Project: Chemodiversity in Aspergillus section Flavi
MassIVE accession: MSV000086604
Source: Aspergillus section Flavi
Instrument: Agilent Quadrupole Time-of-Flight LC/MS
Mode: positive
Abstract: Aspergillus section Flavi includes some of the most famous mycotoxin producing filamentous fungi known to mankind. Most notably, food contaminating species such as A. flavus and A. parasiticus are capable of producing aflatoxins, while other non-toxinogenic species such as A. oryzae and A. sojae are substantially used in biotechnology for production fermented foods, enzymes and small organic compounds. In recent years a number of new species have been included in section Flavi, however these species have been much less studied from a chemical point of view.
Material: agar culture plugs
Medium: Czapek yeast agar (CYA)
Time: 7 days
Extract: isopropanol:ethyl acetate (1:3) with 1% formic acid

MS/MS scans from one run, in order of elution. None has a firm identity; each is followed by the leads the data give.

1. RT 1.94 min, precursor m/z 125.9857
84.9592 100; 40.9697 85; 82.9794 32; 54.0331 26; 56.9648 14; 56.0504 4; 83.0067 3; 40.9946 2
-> Reads as inorganic or metal-containing ion. (p = 0.80)

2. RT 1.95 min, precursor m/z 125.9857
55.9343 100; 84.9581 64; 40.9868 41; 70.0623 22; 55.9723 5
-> Reads as inorganic or metal-containing ion. (p = 0.65)

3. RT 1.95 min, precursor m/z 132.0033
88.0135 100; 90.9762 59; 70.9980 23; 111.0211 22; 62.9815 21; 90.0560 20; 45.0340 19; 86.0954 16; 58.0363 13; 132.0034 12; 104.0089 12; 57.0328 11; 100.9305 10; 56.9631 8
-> Probably not a sample metabolite as such: salt cluster ion, C3H4NO2Na2+. This scan alone may not settle the call. (p = 0.95)

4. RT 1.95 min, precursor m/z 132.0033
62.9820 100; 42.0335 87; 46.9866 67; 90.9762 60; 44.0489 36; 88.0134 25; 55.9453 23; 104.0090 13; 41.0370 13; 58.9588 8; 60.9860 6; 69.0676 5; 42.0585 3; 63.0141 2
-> Reads as inorganic or metal-containing ion. (p = 0.80)

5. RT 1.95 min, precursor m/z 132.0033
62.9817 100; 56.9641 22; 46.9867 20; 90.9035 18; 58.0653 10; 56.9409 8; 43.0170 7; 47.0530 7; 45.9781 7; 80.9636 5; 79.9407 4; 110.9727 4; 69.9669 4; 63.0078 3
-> Reads as inorganic or metal-containing ion. (p = 0.80)

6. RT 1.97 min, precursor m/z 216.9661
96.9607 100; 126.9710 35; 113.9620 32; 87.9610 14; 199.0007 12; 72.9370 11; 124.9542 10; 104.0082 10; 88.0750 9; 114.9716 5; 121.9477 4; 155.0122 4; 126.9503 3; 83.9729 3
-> Reads as inorganic or metal-containing ion. (p = 0.80)

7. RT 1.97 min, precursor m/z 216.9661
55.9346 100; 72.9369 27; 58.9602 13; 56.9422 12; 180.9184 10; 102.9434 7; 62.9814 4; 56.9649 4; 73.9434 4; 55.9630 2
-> Reads as inorganic or metal-containing ion. (p = 0.80)

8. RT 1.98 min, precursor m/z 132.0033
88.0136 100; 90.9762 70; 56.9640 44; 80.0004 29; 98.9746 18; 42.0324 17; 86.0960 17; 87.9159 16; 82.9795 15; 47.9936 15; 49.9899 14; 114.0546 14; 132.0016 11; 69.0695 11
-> Probably not a sample metabolite as such: salt cluster ion, C3H4NO2Na2+. This scan alone may not settle the call. (p = 0.95)

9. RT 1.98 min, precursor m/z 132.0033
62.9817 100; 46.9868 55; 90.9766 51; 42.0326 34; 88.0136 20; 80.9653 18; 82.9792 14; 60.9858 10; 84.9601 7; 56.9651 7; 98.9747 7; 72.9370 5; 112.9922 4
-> Reads as inorganic or metal-containing ion. (p = 0.80)

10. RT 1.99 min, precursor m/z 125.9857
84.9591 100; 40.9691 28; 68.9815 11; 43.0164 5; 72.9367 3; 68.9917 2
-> Reads as inorganic or metal-containing ion. (p = 0.80)

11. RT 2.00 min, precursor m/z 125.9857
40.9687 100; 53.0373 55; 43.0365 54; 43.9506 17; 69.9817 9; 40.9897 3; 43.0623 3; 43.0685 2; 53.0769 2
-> Reads as inorganic or metal-containing ion. This scan alone may not settle the call. (p = 0.78)

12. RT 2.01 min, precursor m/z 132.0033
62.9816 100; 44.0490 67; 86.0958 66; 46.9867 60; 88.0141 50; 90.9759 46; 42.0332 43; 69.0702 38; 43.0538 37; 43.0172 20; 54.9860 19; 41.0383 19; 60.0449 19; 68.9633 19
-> Probably not a sample metabolite as such: salt cluster ion, C3H4NO2Na2+. (p = 0.97)

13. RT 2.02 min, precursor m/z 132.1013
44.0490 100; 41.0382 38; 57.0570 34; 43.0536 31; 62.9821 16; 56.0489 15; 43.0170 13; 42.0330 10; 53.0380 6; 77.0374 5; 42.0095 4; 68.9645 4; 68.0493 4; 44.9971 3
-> Fragments: 44.0490 C2H6N+, 43.0536 C3H7+, 41.0382 C3H5+. Tentatively Leucine, CC(C)CC(N)C(=O)O or a related isomer (C6H13NO2, [M+H]+). Class: Carboxylic acids and derivatives. (p = 0.62).
Possible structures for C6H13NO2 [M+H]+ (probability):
  62% Leucine, CC(C)CC(N)C(=O)O
  5% Isoleucine, CCC(C)C(N)C(=O)O
  33% not listed

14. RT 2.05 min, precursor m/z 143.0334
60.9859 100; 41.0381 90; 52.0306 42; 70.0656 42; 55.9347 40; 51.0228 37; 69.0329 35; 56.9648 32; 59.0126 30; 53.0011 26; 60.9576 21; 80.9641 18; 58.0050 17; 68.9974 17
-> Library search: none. No confident formula. Mass differences fit C2H2O3 to 69.0329. Fragments with one fitting formula: 59.0126 C2H3O2+, 51.0228 C4H3+, 41.0381 C3H5+.

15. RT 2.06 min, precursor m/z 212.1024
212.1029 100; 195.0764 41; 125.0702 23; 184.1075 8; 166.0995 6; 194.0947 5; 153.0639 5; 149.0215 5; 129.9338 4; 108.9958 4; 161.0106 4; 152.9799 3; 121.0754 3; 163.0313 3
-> The ion is C9H14N3O3+. This scan alone may not settle the call. (p = 0.94)

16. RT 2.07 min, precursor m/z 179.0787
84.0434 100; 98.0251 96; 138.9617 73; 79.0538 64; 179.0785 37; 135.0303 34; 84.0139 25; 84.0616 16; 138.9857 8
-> The ion is C7H12N2NaO2+. Another ion of the same compound would help confirm this.

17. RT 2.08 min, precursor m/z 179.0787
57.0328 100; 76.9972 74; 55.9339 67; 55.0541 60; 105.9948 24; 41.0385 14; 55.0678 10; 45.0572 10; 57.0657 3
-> Likely formula C7H12N2O2 ([M+Na]+, ion C7H12N2NaO2+). Another ion of the same compound would help confirm this. (p = 0.77)

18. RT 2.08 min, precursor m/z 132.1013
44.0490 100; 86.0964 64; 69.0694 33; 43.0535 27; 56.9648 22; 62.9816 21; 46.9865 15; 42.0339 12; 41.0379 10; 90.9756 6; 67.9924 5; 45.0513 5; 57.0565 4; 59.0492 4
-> Assigned ions: 86.0964 C5H12N+, 69.0694 C5H9+, 44.0490 C2H6N+, 43.0535 C3H7+. Tentatively Leucine, CC(C)CC(N)C(=O)O or a related isomer (C6H13NO2, [M+H]+). Class: Carboxylic acids and derivatives. (p = 0.54).
Possible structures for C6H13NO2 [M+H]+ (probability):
  54% Leucine, CC(C)CC(N)C(=O)O
  10% Isoleucine, CCC(C)C(N)C(=O)O
  36% not listed

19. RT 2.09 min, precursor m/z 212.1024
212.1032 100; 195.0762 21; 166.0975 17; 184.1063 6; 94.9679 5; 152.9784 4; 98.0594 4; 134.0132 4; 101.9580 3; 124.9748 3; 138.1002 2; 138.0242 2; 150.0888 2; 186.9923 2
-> Main product ions: 195.0762 C9H11N2O3+, 166.0975 C8H12N3O+. Likely formula C9H13N3O3 ([M+H]+, ion C9H14N3O3+). (p = 0.80).
Possible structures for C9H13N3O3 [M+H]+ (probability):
  15% 2-amino-2-(2-pyrrolidin-1-yl-1,3-oxazol-5-yl)acetic acid, NC(C(=O)O)c1cnc(N2CCCC2)o1
  85% not listed

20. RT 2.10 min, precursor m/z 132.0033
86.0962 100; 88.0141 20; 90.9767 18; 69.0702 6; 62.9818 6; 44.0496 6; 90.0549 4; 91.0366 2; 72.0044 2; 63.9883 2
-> Probably not a sample metabolite as such: salt cluster ion, C3H4NO2Na2+. This scan alone may not settle the call. (p = 0.95)

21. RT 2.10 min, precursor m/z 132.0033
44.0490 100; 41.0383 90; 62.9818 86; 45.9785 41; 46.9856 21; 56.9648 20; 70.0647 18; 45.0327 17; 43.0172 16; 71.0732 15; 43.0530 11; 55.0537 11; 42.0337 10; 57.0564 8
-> Probably not a sample metabolite as such: salt cluster ion, C3H4NO2Na2+. This scan alone may not settle the call. (p = 0.95)

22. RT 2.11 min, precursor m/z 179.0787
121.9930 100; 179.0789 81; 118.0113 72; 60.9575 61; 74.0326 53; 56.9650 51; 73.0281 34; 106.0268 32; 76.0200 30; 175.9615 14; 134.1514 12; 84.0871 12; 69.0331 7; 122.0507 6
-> The ion is C7H12N2NaO2+. Another ion of the same compound would help confirm this. Much of the strong signal is not assigned to this ion.

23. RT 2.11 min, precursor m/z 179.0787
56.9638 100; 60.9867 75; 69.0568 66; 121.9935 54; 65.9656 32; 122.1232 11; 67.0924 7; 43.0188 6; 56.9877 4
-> The ion is C7H12N2NaO2+. Another ion of the same compound would help confirm this. Much of the strong signal is not assigned to this ion.

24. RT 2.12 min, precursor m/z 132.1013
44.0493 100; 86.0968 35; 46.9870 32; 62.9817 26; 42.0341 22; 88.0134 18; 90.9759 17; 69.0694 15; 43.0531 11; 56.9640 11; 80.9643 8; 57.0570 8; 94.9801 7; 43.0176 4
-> Peaks explained: 86.0968 C5H12N+, 44.0493 C2H6N+, 42.0341 C2H4N+. Tentatively Leucine, CC(C)CC(N)C(=O)O or a related isomer (C6H13NO2, [M+H]+). Class: Carboxylic acids and derivatives. (p = 0.53).
Possible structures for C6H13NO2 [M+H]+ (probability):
  53% Leucine, CC(C)CC(N)C(=O)O
  10% Isoleucine, CCC(C)C(N)C(=O)O
  37% not listed

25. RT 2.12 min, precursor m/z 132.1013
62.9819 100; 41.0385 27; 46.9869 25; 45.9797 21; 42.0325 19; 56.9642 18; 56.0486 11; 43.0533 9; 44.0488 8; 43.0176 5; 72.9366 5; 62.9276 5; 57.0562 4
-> Peaks explained: 56.0486 C3H6N+, 41.0385 C3H5+. Likely formula C6H13NO2 ([M+H]+, ion C6H14NO2+). Much of the strong signal is not assigned to this ion.

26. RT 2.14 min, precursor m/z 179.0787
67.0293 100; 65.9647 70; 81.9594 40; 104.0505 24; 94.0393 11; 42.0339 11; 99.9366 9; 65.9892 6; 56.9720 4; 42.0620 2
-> The ion is C7H12N2NaO2+. Another ion of the same compound would help confirm this.

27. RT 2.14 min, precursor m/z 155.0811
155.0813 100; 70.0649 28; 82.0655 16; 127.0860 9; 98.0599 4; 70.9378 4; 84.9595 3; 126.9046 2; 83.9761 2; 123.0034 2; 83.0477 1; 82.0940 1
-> Likely Cyclo-prolylglycine, O=C1NCC(=O)N2CCCC12 or a close isomer (C7H10N2O2, [M+H]+). Class: Carboxylic acids and derivatives. (p = 0.85).
Possible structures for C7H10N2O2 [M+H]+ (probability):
  85% Cyclo-prolylglycine, O=C1NCC(=O)N2CCCC12
  15% not listed

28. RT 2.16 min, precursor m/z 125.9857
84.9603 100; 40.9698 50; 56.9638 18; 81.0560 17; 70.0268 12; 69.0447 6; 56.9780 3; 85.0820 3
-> Reads as inorganic or metal-containing ion. (p = 0.80)

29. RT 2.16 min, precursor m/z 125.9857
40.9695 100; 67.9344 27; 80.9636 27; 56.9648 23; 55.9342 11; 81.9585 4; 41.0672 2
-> Reads as inorganic or metal-containing ion. (p = 0.80)
